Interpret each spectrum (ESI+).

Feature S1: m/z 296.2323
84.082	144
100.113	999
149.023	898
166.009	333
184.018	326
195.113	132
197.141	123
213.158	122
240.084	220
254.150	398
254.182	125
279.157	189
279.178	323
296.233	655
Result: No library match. No formula scored well. Low-mass fragments fit 100.113 C6H14N+, 84.082 C5H10N+. Observed at 1096 s.

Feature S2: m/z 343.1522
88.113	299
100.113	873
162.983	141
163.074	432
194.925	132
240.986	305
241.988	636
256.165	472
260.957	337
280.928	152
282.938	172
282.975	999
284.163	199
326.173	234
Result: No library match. No formula scored well. Low-mass fragments fit 100.113 C6H14N+, 88.113 C5H14N+. Observed at 1115 s.

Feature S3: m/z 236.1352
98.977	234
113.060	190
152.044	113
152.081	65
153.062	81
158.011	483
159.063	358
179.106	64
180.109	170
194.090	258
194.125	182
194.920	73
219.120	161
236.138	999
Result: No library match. No formula scored well. Losses from the precursor: C2H2O to 194.125. Observed at 1170 s.

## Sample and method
Run type: pooled QC
Method: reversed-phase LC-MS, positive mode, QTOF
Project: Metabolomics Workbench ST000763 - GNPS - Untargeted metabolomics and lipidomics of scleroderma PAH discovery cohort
